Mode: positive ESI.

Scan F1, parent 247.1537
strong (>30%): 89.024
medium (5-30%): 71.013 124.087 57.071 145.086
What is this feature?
[M+H]+ of C12H22O5; best candidate, uncertain: dibutyl (s)-malate, CCCCOC(=O)CC(O)C(=O)OCCCC. Class: Hydroxy acids and derivatives. (p = 0.67). Elutes at 4.5 min.
Candidates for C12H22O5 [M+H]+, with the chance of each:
0.67 dibutyl (s)-malate, CCCCOC(=O)CC(O)C(=O)OCCCC
0.33 none of these
Peaks:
57.071 C4H9+
71.013 C3H3O2+
89.024 C3H5O3+
145.086 C7H13O3+

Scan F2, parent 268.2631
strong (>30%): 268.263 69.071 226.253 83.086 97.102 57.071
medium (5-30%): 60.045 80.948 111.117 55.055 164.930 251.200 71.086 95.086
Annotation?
Likely formula C17H33NO ([M+H]+, ion C17H34NO+). (p = 0.70). Elutes at 4.6 min.
Peaks:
55.055 C4H7+
57.071 C4H9+
60.045 C2H6NO+
69.071 C5H9+
71.086 C5H11+
83.086 C6H11+
95.086 C7H11+
97.102 C7H13+
111.117 C8H15+
226.253 C15H32N+ (loss of C2H2O)
268.263 C17H34NO+ precursor

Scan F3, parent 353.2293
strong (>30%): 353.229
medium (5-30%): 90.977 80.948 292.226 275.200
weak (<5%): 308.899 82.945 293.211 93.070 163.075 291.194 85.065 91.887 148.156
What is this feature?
Ion formula C18H34NaO5+; adduct and structure open. Another ion of the same compound would help confirm this. Elutes at 4.4 min.

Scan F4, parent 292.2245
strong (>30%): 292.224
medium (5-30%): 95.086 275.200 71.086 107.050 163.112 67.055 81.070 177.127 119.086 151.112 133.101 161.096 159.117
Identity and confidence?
Low-mass fragments fit 95.086 C7H11+, 81.070 C6H9+, 67.055 C5H7+. Elutes at 4.6 min.

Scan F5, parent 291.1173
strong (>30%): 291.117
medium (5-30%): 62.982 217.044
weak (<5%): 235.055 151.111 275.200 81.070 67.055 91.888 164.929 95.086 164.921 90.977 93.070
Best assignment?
Precursor loses C4H8 to 235.055. Low-mass fragments fit 95.086 C7H11+, 93.070 C7H9+. Elutes at 4.5 min.

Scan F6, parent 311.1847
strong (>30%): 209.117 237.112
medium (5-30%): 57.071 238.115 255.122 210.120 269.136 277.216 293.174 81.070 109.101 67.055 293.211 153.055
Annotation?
Likely formula C17H26O5 ([M+H]+, ion C17H27O5+). (p = 0.87). Elutes at 4.5 min.
Peaks:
57.071 C4H9+
67.055 C5H7+
81.070 C6H9+
109.101 C8H13+
153.055 C8H9O3+
209.117 C12H17O3+
237.112 C13H17O4+ (loss of C4H10O)
255.122 C13H19O5+ (loss of C4H8)

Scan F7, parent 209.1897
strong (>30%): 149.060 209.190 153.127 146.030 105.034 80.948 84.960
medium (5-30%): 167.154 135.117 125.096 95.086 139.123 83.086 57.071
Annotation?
Ion formula C14H25O+; adduct and structure open. Elutes at 4.7 min.

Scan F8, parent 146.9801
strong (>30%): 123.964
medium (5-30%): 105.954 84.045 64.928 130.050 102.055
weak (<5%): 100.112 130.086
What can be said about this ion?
Likely inorganic or metal-containing ion. (p = 0.80). Elutes at 4.6 min.

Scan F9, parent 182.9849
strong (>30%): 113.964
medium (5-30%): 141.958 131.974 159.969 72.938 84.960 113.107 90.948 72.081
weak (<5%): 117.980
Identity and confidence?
Likely inorganic or metal-containing ion. (p = 0.80). Elutes at 4.5 min.

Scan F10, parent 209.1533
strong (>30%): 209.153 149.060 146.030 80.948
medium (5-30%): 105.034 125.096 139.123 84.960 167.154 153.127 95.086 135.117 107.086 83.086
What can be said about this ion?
Tentative composition C13H21O2+. Elutes at 4.6 min.

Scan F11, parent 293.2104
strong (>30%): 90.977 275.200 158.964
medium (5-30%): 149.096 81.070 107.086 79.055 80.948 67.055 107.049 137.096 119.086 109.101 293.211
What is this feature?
Ion formula C18H29O3+; adduct and structure open. (p = 1.00). Elutes at 4.5 min.
Peaks:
67.055 C5H7+
79.055 C6H7+
81.070 C6H9+
107.049 C7H7O+
107.086 C8H11+
109.101 C8H13+
119.086 C9H11+
137.096 C9H13O+
149.096 C10H13O+
275.200 C18H27O2+ (loss of H2O)
293.211 C18H29O3+ precursor

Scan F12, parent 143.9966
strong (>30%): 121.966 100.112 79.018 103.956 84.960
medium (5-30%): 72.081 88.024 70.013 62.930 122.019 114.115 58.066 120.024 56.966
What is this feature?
Low-mass fragments fit 79.018 C5H3O+. Elutes at 4.7 min.

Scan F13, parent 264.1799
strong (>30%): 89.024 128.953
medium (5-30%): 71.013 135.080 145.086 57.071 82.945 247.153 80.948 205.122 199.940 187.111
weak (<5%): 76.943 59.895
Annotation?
[M+NH4]+ of C12H22O5, probably dibutyl (s)-malate, CCCCOC(=O)CC(O)C(=O)OCCCC. (p = 0.70). Elutes at 4.5 min.
Candidates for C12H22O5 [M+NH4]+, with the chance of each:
0.70 dibutyl (s)-malate, CCCCOC(=O)CC(O)C(=O)OCCCC
0.30 none of these
Peaks:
57.071 C4H9+ from *CCCC
71.013 C3H3O2+
89.024 C3H5O3+
135.080 C9H11O+
145.086 C7H13O3+
247.153 C12H23O5+ (loss of NH3)

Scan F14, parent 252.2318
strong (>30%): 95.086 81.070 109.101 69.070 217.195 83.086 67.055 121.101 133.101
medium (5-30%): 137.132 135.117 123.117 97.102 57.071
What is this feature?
A weak lead: FA 16:2 amide, C16H29NO, [M+H]+. (p = 0.54). Elutes at 4.6 min.
Peaks:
57.071 C4H9+
67.055 C5H7+
69.070 C5H9+
81.070 C6H9+
83.086 C6H11+
95.086 C7H11+
97.102 C7H13+
109.101 C8H13+
121.101 C9H13+
123.117 C9H15+
133.101 C10H13+
135.117 C10H15+
137.132 C10H17+
217.195 C16H25+ (loss of H2O + NH3)

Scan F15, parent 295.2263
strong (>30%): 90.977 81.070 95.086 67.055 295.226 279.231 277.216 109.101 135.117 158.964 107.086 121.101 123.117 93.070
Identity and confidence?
Likely formula C18H30O3 ([M+H]+, ion C18H31O3+). (p = 0.83). Elutes at 4.4 min.
Peaks:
67.055 C5H7+
81.070 C6H9+
93.070 C7H9+
95.086 C7H11+
107.086 C8H11+
109.101 C8H13+
121.101 C9H13+
123.117 C9H15+
135.117 C10H15+
295.226 C18H31O3+ precursor

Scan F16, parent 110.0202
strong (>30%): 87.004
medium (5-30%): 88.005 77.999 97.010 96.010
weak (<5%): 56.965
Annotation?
Reads as magnesium adduct ion (MgC2H4N3O+). (p = 0.91). Elutes at 4.7 min.

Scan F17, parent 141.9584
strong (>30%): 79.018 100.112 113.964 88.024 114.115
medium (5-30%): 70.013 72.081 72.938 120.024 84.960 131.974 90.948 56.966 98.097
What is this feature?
Reads as iron adduct ion (FeC3H4NO2+). A better scan would help confirm this. (p = 0.95). Elutes at 4.7 min.

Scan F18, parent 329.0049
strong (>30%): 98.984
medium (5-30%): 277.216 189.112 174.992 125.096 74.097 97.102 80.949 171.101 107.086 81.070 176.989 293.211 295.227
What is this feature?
Low-mass fragments fit 125.096 C8H13O+, 107.086 C8H11+, 97.102 C7H13+. Elutes at 4.6 min.

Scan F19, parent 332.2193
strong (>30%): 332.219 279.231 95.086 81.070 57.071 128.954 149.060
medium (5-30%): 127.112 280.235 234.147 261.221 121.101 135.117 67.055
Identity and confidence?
Tentative composition C18H31NNaO3+. A better scan would help confirm this. (p = 0.76). Elutes at 4.5 min.
Peaks:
57.071 C4H9+
67.055 C5H7+
81.070 C6H9+
95.086 C7H11+
121.101 C9H13+
127.112 C8H15O+
135.117 C10H15+
149.060 C9H9O2+
234.147 C12H21NNaO2+ (loss of C6H10O)
261.221 C18H29O+ (loss of H2NNaO2)
332.219 C18H31NNaO3+ precursor

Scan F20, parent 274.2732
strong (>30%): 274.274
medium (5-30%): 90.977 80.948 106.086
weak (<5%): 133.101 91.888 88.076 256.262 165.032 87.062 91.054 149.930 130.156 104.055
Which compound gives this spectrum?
Ion formula C16H36NO2+; adduct and structure open. A better scan would help confirm this. Elutes at 4.6 min.

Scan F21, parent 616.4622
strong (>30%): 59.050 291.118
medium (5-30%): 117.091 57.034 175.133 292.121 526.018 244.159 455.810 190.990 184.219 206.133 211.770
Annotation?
[M+NH4]+ of C30H62O11, probably PPG (10), CC(O)COC(C)COC(C)COC(C)COC(C)COC(C)COC(C)COC(C)COC(C)COC(C)CO. Class: Organooxygen compounds. (p = 0.86). Elutes at 4.5 min.
Candidates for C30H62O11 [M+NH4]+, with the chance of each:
0.86 PPG (10), CC(O)COC(C)COC(C)COC(C)COC(C)COC(C)COC(C)COC(C)COC(C)COC(C)CO
0.14 none of these
Peaks:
57.034 C3H5O+
59.050 C3H7O+
117.091 C6H13O2+
175.133 C9H19O3+

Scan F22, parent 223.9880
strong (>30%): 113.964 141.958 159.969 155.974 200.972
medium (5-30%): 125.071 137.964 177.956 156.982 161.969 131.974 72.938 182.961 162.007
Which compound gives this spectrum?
Likely inorganic or metal-containing ion. (p = 0.80). Elutes at 4.7 min.

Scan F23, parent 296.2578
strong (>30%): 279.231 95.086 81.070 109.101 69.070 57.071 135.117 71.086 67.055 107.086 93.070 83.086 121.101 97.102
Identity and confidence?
Ion formula C18H34NO2+; adduct and structure open. (p = 0.99). Elutes at 4.7 min.
Peaks:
57.071 C4H9+
67.055 C5H7+
69.070 C5H9+
71.086 C5H11+
81.070 C6H9+
83.086 C6H11+
93.070 C7H9+
95.086 C7H11+
97.102 C7H13+
107.086 C8H11+
109.101 C8H13+
121.101 C9H13+
135.117 C10H15+

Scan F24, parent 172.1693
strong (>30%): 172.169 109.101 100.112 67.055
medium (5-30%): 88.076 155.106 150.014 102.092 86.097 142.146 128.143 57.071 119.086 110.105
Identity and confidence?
Likely formula C10H21NO ([M+H]+, ion C10H22NO+). (p = 0.81). Elutes at 4.5 min.
Peaks:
57.071 C4H9+
67.055 C5H7+
86.097 C5H12N+ (loss of C5H10O)
88.076 C4H10NO+ (loss of C6H12)
100.112 C6H14N+ (loss of C4H8O)
102.092 C5H12NO+ (loss of C5H10)
109.101 C8H13+ (loss of C2H9NO)
128.143 C8H18N+ (loss of C2H4O)
172.169 C10H22NO+ precursor

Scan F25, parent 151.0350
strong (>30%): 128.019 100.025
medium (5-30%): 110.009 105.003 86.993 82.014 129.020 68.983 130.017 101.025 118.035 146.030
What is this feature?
Reads as magnesium adduct ion (MgC5H7N2O2+). (p = 0.79). Elutes at 4.6 min.

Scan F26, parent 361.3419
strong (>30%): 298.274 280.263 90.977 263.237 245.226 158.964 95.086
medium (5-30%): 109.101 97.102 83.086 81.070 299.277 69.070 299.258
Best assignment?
Low-mass fragments fit 109.101 C8H13+, 97.102 C7H13+, 95.086 C7H11+, 83.086 C6H11+, 81.070 C6H9+. Elutes at 4.6 min.

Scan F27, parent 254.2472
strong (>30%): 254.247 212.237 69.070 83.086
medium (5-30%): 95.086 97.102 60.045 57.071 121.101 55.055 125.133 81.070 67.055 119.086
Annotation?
Likely formula C16H31NO ([M+H]+, ion C16H32NO+). (p = 0.80). Elutes at 4.5 min.
Candidates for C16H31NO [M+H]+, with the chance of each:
0.10 N-[(E)-tetradec-2-enyl]acetamide, CCCCCCCCCCCC=CCNC(C)=O
0.90 none of these
Peaks:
55.055 C4H7+
57.071 C4H9+
60.045 C2H6NO+
67.055 C5H7+
69.070 C5H9+
81.070 C6H9+
83.086 C6H11+
95.086 C7H11+
97.102 C7H13+
119.086 C9H11+
121.101 C9H13+
125.133 C9H17+
212.237 C14H30N+ (loss of C2H2O)
254.247 C16H32NO+ precursor

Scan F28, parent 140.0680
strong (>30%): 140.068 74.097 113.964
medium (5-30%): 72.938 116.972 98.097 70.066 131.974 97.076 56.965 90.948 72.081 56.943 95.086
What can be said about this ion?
Low-mass fragments fit 72.081 C4H10N+. Elutes at 4.7 min.

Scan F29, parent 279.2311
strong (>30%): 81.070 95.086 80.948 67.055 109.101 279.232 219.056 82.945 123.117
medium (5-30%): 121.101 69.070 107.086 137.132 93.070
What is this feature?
A weak lead: FA 18:2;O, C18H32O3, [M+H-H2O]+. (p = 0.54). Elutes at 4.7 min.
Peaks:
67.055 C5H7+
69.070 C5H9+
81.070 C6H9+
93.070 C7H9+
95.086 C7H11+
107.086 C8H11+
109.101 C8H13+
121.101 C9H13+
123.117 C9H15+
137.132 C10H17+
279.232 C18H31O2+ precursor

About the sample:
Sample origin: Homo sapiens
MS platform: Q Exactive
Study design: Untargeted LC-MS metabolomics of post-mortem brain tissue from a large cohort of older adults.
Material: brain tissue
Study: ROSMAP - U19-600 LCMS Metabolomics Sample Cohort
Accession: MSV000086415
